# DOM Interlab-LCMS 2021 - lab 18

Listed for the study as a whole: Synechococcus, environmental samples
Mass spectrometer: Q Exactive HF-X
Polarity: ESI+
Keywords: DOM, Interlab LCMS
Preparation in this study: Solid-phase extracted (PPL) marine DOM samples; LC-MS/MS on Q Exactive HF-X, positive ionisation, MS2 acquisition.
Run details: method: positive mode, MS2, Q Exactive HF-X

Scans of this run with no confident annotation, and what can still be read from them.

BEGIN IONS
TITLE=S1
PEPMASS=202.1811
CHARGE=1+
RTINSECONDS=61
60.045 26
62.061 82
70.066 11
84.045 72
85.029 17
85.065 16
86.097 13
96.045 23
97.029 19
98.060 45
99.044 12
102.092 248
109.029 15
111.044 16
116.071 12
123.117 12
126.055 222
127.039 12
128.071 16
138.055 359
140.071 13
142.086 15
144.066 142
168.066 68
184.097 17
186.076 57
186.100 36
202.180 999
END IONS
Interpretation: Composition C11H24NO2+; not identified further. A better scan would help confirm this.

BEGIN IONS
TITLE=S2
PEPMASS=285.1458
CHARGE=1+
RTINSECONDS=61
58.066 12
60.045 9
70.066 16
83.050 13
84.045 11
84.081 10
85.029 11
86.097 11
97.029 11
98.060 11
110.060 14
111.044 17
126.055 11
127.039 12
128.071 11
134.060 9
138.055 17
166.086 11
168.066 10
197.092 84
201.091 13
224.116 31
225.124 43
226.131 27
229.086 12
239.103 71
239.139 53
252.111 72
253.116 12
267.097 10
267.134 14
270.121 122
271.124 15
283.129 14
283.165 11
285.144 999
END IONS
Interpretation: Likely Palythene, CC=CNC1=C(OC)C(=NCC(=O)O)CC(O)(CO)C1 (C13H20N2O5, [M+H]+). Estimated probability 0.72.
Candidates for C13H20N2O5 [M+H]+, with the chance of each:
Palythene, CC=CNC1=C(OC)C(=NCC(=O)O)CC(O)(CO)C1, p=0.72
something else, p=0.28
Peak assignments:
58.066 C3H8N+
60.045 C2H6NO+
70.066 C4H8N+
83.050 C5H7O+
84.045 C4H6NO+
84.081 C5H10N+
85.029 C4H5O2+
86.097 C5H12N+
97.029 C5H5O2+
98.060 C5H8NO+
110.060 C6H8NO+
111.044 C6H7O2+
126.055 C6H8NO2+
127.039 C6H7O3+
128.071 C6H10NO2+
134.060 C8H8NO+
138.055 C7H8NO2+
166.086 C9H12NO2+
168.066 C8H10NO3+
197.092 C9H13N2O3+ (C4H8O2 lost)
224.116 C11H16N2O3+•
225.124 C11H17N2O3+ (piece *N=C1CC(O)(CO)CC(NC=CC)=C1OC)
226.131 C11H18N2O3+•
239.103 C11H15N2O4+ (C2H6O lost)
239.139 C12H19N2O3+ (CH2O2 lost)
252.111 C12H16N2O4+•
267.134 C13H19N2O4+ (H2O lost)
270.121 C12H18N2O5+•
285.144 C13H21N2O5+ precursor

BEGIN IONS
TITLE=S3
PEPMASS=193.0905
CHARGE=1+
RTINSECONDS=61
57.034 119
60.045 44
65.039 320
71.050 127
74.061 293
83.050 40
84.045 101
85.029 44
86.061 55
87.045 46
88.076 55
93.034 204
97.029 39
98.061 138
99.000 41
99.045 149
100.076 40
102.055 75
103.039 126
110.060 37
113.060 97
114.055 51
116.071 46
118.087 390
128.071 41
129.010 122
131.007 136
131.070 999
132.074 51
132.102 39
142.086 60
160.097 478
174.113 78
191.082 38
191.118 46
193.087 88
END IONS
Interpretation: Likely formula C8H17O3S ([M]+, ion C8H17O3S+). Estimated probability 0.89.
Peak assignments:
57.034 C3H5O+
65.039 C5H5+
71.050 C4H7O+
83.050 C5H7O+
85.029 C4H5O2+
87.045 C4H7O2+
93.034 C6H5O+
99.045 C5H7O2+ (C3H10OS lost)
103.039 C4H7O3+ (C4H10S lost)
113.060 C6H9O2+ (C2H8OS lost)
131.070 C6H11O3+ (C2H6S lost)

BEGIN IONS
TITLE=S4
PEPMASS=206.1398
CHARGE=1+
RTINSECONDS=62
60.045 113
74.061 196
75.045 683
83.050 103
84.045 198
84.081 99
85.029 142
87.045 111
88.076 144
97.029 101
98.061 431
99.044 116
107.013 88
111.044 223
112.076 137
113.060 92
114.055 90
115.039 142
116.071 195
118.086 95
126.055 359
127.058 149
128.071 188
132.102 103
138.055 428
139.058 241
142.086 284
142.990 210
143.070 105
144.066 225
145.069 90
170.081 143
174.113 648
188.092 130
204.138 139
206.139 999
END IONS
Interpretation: Likely formula C9H19NO4 ([M+H]+, ion C9H20NO4+). Estimated probability 0.86.
Peak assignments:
60.045 C2H6NO+
74.061 C3H8NO+
75.045 C3H7O2+
83.050 C5H7O+
84.045 C4H6NO+
84.081 C5H10N+
85.029 C4H5O2+
87.045 C4H7O2+
88.076 C4H10NO+
97.029 C5H5O2+
98.061 C5H8NO+
99.044 C5H7O2+
111.044 C6H7O2+ (C3H13NO2 lost)
112.076 C6H10NO+ (C3H10O3 lost)
113.060 C6H9O2+ (C3H11NO2 lost)
116.071 C5H10NO2+ (C4H10O2 lost)
118.086 C5H12NO2+ (C4H8O2 lost)
126.055 C6H8NO2+ (C3H12O2 lost)
128.071 C6H10NO2+ (C3H10O2 lost)
132.102 C6H14NO2+ (C3H6O2 lost)
142.086 C7H12NO2+ (C2H8O2 lost)
143.070 C7H11O3+ (C2H9NO lost)
144.066 C6H10NO3+ (C3H10O lost)
174.113 C8H16NO3+ (CH4O lost)
206.139 C9H20NO4+ precursor

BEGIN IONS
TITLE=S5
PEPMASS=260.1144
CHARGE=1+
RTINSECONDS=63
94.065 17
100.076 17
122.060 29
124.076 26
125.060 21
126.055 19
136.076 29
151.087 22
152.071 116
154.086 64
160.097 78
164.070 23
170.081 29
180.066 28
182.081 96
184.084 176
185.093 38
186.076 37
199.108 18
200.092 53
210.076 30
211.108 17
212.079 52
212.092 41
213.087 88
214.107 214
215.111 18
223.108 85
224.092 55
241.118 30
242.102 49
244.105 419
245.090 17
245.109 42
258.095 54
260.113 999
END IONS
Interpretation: Composition C11H18NO6+; not identified further. A better scan would help confirm this.

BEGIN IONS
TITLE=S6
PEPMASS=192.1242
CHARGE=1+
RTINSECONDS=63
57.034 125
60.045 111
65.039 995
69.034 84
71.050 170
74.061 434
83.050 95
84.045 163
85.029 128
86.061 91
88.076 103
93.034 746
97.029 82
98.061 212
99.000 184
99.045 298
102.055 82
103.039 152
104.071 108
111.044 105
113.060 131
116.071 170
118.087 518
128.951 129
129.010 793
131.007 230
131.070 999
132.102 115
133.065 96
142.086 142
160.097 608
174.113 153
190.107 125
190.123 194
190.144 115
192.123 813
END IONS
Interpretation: Likely formula C8H17NO4 ([M+H]+, ion C8H18NO4+). Estimated probability 0.86.
Peak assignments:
57.034 C3H5O+
60.045 C2H6NO+
65.039 C5H5+
69.034 C4H5O+
71.050 C4H7O+
74.061 C3H8NO+
83.050 C5H7O+
84.045 C4H6NO+
85.029 C4H5O2+
86.061 C4H8NO+
88.076 C4H10NO+
93.034 C6H5O+ (C2H13NO3 lost)
97.029 C5H5O2+ (C3H13NO2 lost)
98.061 C5H8NO+ (C3H10O3 lost)
99.045 C5H7O2+ (C3H11NO2 lost)
102.055 C4H8NO2+ (C4H10O2 lost)
103.039 C4H7O3+ (C4H11NO lost)
104.071 C4H10NO2+ (C4H8O2 lost)
111.044 C6H7O2+ (C2H11NO2 lost)
113.060 C6H9O2+ (C2H9NO2 lost)
116.071 C5H10NO2+ (C3H8O2 lost)
118.087 C5H12NO2+ (C3H6O2 lost)
131.070 C6H11O3+ (C2H7NO lost)
132.102 C6H14NO2+ (C2H4O2 lost)
142.086 C7H12NO2+ (CH6O2 lost)
160.097 C7H14NO3+ (CH4O lost)
174.113 C8H16NO3+ (H2O lost)
192.123 C8H18NO4+ precursor

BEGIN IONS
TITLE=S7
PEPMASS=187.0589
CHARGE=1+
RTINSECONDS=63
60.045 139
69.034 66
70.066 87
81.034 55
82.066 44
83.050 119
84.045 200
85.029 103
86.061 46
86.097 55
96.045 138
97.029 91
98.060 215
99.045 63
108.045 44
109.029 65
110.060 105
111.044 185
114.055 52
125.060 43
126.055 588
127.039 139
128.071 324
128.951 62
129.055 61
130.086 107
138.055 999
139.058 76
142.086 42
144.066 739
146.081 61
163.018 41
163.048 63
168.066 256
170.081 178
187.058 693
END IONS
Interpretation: Best ion formula, uncertain: C6H12NaO5+. Some main peaks are unassigned, so the spectrum may be mixed.

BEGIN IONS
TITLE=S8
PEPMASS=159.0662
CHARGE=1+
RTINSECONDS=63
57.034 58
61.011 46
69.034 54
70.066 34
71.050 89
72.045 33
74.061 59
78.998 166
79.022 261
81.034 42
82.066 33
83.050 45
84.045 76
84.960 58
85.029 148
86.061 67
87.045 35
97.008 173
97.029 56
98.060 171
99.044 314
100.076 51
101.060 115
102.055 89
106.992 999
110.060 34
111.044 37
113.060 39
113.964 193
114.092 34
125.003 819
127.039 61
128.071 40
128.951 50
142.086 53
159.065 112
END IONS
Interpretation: Best ion formula, uncertain: C7H11O4+. Some main peaks are unassigned, so the spectrum may be mixed.

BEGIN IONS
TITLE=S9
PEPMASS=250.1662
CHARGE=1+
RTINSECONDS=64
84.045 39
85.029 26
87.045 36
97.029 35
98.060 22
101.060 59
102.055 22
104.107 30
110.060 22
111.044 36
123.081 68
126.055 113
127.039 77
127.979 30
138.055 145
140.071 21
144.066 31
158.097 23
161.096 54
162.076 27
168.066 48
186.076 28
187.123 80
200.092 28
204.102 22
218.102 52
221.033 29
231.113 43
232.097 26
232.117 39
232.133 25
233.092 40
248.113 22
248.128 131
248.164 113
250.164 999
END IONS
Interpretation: Precursor loses C6H10O4 to 104.107. Small ions: 104.107 C5H14NO+, 102.055 C4H8NO2+, 101.060 C5H9O2+, 87.045 C4H7O2+.

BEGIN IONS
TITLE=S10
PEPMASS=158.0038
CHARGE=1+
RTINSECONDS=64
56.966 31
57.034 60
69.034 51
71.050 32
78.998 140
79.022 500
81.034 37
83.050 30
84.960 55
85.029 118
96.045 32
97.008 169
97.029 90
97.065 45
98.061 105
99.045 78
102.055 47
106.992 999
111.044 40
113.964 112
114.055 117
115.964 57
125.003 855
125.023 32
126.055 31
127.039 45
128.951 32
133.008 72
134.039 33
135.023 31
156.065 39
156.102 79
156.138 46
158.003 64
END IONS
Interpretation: Small ions: 97.029 C5H5O2+, 85.029 C4H5O2+.

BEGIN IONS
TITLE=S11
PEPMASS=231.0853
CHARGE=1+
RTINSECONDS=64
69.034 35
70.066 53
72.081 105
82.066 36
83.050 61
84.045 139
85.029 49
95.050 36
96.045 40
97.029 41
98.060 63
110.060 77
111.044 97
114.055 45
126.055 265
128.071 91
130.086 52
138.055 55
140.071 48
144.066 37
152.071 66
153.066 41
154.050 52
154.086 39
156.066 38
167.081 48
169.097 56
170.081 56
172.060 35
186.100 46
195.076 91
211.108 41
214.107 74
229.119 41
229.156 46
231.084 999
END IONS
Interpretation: Small ions: 114.055 C5H8NO2+, 98.060 C5H8NO+, 97.029 C5H5O2+, 96.045 C5H6NO+, 95.050 C6H7O+, 85.029 C4H5O2+, 84.045 C4H6NO+, 83.050 C5H7O+, 82.066 C5H8N+, 72.081 C4H10N+, 70.066 C4H8N+, 69.034 C4H5O+.

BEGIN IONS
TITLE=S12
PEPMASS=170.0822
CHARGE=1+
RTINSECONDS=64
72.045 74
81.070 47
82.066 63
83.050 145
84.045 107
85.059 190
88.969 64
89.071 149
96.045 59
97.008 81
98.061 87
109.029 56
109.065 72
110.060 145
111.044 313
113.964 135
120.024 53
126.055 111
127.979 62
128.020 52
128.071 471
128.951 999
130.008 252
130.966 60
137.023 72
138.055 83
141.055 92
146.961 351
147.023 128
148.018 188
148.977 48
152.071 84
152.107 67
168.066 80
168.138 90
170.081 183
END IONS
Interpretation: Composition C8H12NO3+; not identified further. Some main peaks are unassigned, so the spectrum may be mixed.

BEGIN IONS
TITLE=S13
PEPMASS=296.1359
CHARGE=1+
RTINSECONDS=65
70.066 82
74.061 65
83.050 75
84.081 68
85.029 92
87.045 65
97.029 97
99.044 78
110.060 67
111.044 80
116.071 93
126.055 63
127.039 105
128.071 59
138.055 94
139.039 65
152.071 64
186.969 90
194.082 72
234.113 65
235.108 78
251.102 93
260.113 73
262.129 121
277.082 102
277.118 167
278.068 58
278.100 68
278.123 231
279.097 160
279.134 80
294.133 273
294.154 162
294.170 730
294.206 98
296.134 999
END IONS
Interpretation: Composition C11H22NO8+; not identified further. A better scan would help confirm this.

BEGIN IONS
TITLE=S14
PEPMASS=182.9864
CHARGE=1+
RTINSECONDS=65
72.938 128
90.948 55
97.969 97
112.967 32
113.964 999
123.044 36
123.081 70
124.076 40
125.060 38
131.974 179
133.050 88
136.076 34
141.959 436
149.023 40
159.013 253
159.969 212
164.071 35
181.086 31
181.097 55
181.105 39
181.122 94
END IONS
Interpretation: Likely inorganic or metal-containing ion. Estimated probability 0.80.

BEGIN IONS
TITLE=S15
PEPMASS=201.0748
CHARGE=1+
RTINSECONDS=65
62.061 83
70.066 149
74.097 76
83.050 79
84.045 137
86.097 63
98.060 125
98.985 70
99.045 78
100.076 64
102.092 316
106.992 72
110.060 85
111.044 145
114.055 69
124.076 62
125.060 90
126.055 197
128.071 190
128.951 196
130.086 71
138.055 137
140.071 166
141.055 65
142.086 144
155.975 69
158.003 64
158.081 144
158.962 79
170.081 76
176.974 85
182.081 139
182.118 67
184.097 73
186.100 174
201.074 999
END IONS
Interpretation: Small ions: 110.060 C6H8NO+, 99.045 C5H7O2+, 98.060 C5H8NO+, 84.045 C4H6NO+, 83.050 C5H7O+, 70.066 C4H8N+, 62.061 C2H8NO+.

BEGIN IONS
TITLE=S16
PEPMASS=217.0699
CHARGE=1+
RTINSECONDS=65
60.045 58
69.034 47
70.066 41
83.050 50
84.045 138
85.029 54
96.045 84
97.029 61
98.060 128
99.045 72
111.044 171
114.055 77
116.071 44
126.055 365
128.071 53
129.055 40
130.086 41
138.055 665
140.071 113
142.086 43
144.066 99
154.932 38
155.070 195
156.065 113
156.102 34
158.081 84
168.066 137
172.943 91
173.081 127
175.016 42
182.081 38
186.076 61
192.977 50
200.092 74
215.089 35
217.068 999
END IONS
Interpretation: Best ion formula, uncertain: C7H14NaO6+. This spectrum alone may not be enough to confirm it. Some main peaks are unassigned, so the spectrum may be mixed.
